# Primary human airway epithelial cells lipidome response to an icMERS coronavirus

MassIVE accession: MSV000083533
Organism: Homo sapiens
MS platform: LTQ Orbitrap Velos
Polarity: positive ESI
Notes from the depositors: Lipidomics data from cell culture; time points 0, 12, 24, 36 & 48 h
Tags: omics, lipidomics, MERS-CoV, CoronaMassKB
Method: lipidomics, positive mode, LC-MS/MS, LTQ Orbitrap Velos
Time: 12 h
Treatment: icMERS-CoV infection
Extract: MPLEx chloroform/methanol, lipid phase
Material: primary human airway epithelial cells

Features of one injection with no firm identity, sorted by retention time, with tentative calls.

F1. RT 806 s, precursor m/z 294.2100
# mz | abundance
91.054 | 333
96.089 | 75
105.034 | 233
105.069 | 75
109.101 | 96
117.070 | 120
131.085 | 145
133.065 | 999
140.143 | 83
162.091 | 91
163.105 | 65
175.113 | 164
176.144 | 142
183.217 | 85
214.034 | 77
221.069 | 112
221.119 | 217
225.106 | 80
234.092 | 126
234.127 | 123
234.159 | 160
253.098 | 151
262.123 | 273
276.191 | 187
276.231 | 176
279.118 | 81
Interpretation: Fragments with one fitting formula: 91.054 C7H7+. Often a marker: 91.054 (benzyl or tropylium); isomers are possible.

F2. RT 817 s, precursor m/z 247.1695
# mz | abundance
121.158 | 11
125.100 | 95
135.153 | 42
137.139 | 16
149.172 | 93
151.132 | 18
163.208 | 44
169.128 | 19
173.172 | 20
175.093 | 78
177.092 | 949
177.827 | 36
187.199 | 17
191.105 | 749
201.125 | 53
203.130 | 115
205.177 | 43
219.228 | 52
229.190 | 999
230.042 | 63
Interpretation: Composition C16H23O2+; not identified further. This scan alone may not settle the call.

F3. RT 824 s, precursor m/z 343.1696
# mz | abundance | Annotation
91.054 | 84 | C7H7+
105.034 | 999 | C7H5O+
105.070 | 121 | C8H9+
106.036 | 13 | 
107.049 | 36 | 
117.070 | 124 | C9H9+
120.082 | 16 | 
121.029 | 24 | 
129.070 | 44 | C10H9+
145.065 | 42 | C10H9O+
167.085 | 13 | 
193.101 | 49 | C15H13+
197.093 | 13 | 
205.101 | 93 | C16H13+
207.117 | 102 | C16H15+
209.097 | 36 | 
219.117 | 26 | 
221.097 | 34 | 
223.075 | 23 | 
223.112 | 116 | C16H15O+
225.146 | 13 | 
240.233 | 17 | 
247.112 | 13 | 
283.109 | 17 | 
287.069 | 48 | 
297.129 | 40 | 
324.175 | 13 | 
325.183 | 43 | 
Interpretation: Likely formula C24H22O2 ([M+H]+, ion C24H23O2+). Estimated probability 0.73.
Structure candidates for C24H22O2 [M+H]+, most likely first: 1,3,6-triphenylhexane-1,6-dione, O=C(CCC(CC(=O)c1ccccc1)c1ccccc1)c1ccccc1 (9%) | O=C(CC(C(=O)CCc1ccccc1)c1ccccc1)c1ccccc1 (in silico) (5%) | not listed (86%)

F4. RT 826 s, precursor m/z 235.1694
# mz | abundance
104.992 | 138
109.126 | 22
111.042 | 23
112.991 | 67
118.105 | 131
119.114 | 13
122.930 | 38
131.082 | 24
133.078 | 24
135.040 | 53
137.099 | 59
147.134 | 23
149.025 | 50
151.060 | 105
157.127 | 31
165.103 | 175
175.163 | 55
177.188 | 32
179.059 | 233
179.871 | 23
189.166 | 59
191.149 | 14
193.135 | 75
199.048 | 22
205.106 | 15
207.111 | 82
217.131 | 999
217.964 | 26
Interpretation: Composition C15H23O2+; not identified further. This scan alone may not settle the call. Some main peaks are unassigned, so the spectrum may be mixed.

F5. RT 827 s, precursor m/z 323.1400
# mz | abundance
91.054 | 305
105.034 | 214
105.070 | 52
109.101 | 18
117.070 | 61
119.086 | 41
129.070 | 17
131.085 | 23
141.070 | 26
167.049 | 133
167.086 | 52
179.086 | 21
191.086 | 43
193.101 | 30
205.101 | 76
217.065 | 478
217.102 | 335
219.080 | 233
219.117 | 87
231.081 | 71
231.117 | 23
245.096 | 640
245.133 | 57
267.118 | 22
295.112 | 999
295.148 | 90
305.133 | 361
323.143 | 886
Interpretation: Fragments with one fitting formula: 117.070 C9H9+, 105.070 C8H9+, 91.054 C7H7+. Often a marker: 91.054 (benzyl or tropylium); isomers are possible.

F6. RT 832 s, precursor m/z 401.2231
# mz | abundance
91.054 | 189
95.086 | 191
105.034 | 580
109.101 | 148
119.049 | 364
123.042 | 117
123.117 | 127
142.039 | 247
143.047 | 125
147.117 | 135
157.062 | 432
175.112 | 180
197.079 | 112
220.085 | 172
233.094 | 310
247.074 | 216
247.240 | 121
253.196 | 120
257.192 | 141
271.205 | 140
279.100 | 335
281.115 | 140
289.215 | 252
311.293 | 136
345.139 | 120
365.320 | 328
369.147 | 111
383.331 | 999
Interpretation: Fragments with one fitting formula: 147.117 C11H15+, 123.117 C9H15+, 109.101 C8H13+, 95.086 C7H11+, 91.054 C7H7+. Often a marker: 91.054 (benzyl or tropylium); isomers are possible.

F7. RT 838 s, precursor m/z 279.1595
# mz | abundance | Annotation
95.086 | 156 | C7H11+
97.065 | 36 | 
105.034 | 134 | C7H5O+
107.086 | 48 | C8H11+
109.101 | 197 | C8H13+
119.086 | 43 | C9H11+
121.101 | 98 | C9H13+
123.081 | 47 | C8H11O+
123.117 | 120 | C9H15+
133.101 | 45 | C10H13+
135.117 | 66 | C10H15+
137.097 | 52 | C9H13O+
137.133 | 49 | C10H17+
139.111 | 43 | C9H15O+
147.116 | 49 | C11H15+
149.024 | 999 | C8H5O3+
149.060 | 55 | C9H9O2+
149.133 | 52 | C11H17+
151.112 | 39 | 
157.066 | 54 | 
161.059 | 113 | C10H9O2+
161.132 | 56 | C12H17+
165.127 | 39 | 
173.132 | 45 | C13H17+
175.076 | 91 | C11H11O2+
243.211 | 62 | 
261.184 | 38 | 
261.222 | 184 | 
Interpretation: Likely formula C16H22O4 ([M+H]+, ion C16H23O4+). Estimated probability 1.00.
Structure candidates for C16H22O4 [M+H]+, most likely first: Dibutyl phthalate, CCCCOC(=O)c1ccccc1C(=O)OCCCC (15%) | Octyl hydrogen phthalate, CCCCCCCCOC(=O)c1ccccc1C(=O)O (4%) | not listed (81%)

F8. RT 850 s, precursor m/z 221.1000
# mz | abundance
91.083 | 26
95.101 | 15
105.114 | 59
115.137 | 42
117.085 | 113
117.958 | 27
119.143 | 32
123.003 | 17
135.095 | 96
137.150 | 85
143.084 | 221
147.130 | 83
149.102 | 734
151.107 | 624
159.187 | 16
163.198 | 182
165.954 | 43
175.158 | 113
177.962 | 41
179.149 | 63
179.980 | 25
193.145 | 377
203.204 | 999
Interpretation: Fragments with one fitting formula: 151.107 C5H15N2O3+.

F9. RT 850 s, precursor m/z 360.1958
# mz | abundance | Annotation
91.054 | 233 | C7H7+
95.085 | 75 | C7H11+
99.045 | 67 | C5H7O2+
105.034 | 727 | C7H5O+
105.070 | 410 | C8H9+
106.038 | 59 | 
106.073 | 113 | 
111.044 | 91 | C6H7O2+
117.070 | 254 | C9H9+
120.081 | 421 | C8H10N+
164.109 | 62 | 
205.101 | 593 | C16H13+
208.112 | 999 | C15H14N+
221.096 | 69 | C16H13O+
223.115 | 71 | 
236.131 | 70 | 
240.137 | 91 | 
250.049 | 183 | 
281.966 | 59 | 
314.080 | 127 | 
315.176 | 73 | C23H23O+
319.833 | 82 | 
325.159 | 66 | C24H21O+
332.091 | 199 | 
342.074 | 75 | 
342.185 | 360 | C24H24NO+
345.060 | 88 | 
360.194 | 336 | precursor
Interpretation: Ion formula probably C24H26NO2+. This scan alone may not settle the call. Estimated probability 0.68.

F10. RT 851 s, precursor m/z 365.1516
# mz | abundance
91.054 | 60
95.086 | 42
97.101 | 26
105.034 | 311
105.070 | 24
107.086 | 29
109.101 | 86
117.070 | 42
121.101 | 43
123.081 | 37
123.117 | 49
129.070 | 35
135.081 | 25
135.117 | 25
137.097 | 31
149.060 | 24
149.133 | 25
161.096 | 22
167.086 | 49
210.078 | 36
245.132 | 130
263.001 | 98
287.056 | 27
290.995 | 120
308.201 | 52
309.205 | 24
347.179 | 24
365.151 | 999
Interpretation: Fragments with one fitting formula: 149.133 C11H17+, 137.097 C9H13O+, 135.117 C10H15+, 135.081 C9H11O+, 129.070 C10H9+, 123.117 C9H15+, 123.081 C8H11O+, 121.101 C9H13+, 117.070 C9H9+, 109.101 C8H13+, 107.086 C8H11+, 105.070 C8H9+, 97.101 C7H13+, 95.086 C7H11+, 91.054 C7H7+. Often a marker: 91.054 (benzyl or tropylium); isomers are possible.

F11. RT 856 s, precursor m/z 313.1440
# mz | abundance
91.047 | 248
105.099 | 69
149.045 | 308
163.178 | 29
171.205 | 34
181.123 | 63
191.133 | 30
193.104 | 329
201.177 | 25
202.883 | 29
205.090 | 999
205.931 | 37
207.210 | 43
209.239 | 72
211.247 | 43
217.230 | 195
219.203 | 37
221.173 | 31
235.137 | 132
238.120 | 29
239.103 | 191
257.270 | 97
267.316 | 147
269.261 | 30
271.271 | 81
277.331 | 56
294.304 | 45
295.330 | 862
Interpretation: Composition C19H21O4+; not identified further. This scan alone may not settle the call. Some main peaks are unassigned, so the spectrum may be mixed.

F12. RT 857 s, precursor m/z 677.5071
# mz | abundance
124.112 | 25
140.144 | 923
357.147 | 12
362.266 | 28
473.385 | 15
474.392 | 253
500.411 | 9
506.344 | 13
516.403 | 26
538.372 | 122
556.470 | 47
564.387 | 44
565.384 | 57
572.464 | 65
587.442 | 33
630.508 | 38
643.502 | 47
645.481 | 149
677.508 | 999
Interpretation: Ranked ion formulas (unconfirmed): C37H70N2NaO7+ (score 0.25, explains 98%). Neutral losses: CH4O to 645.481. Fragments with one fitting formula: 140.144 C9H18N+.

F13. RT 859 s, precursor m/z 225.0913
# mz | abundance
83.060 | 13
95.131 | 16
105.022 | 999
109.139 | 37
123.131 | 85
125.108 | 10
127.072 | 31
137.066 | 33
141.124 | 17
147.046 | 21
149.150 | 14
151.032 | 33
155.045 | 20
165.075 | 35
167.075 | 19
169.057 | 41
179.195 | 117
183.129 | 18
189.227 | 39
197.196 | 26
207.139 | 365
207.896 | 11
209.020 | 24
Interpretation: Composition C15H13O2+; not identified further. This scan alone may not settle the call. Some main peaks are unassigned, so the spectrum may be mixed.

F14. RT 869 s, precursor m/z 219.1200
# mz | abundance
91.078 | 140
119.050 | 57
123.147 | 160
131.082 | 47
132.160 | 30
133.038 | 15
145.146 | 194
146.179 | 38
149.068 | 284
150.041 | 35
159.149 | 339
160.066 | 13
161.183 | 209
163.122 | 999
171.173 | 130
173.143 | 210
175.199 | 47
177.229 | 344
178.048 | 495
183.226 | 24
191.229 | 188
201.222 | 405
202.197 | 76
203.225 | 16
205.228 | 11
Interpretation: No confident match or formula.

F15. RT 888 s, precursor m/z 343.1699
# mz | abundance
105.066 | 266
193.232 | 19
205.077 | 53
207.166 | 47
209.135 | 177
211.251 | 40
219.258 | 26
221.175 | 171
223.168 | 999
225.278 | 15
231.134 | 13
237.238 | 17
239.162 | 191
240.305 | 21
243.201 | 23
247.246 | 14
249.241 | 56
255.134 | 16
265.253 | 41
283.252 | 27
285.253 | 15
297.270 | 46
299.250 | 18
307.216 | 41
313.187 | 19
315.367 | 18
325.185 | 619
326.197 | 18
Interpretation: Ion formula probably C24H23O2+. This scan alone may not settle the call. Some main peaks are unassigned, so the spectrum may be mixed.

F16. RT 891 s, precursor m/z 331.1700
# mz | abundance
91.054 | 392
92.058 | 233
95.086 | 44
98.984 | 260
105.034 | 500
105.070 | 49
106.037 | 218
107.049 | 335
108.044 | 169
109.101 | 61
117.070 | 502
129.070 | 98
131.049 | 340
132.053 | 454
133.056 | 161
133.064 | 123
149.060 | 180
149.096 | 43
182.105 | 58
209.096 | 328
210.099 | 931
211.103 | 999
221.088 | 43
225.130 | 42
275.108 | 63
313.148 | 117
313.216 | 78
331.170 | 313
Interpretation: Fragments with one fitting formula: 129.070 C10H9+, 117.070 C9H9+, 109.101 C8H13+, 107.049 C7H7O+, 91.054 C7H7+. Often a marker: 91.054 (benzyl or tropylium); isomers are possible.

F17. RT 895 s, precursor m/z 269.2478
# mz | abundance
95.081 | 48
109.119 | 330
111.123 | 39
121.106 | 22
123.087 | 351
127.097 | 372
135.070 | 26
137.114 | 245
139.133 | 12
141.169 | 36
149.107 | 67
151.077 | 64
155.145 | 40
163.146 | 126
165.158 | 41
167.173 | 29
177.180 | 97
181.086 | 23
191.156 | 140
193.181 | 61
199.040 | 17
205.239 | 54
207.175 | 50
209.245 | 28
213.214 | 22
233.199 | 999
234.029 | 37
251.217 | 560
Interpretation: Composition C17H33O2+; not identified further. This scan alone may not settle the call. Some main peaks are unassigned, so the spectrum may be mixed.

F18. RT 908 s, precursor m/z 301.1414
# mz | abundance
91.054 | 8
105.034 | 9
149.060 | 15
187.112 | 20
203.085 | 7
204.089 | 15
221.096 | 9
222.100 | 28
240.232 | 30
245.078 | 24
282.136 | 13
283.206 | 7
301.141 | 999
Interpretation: Likely calcium adduct ion: CaC10H26N2O4Na+. Estimated probability 0.54.

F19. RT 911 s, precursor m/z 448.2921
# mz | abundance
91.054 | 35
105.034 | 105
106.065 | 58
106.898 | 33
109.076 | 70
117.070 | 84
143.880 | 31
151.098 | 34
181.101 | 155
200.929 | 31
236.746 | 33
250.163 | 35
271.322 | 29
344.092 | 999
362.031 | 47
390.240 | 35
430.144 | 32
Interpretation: Fragments with one fitting formula: 117.070 C9H9+, 109.076 C6H9N2+, 106.065 C7H8N+.
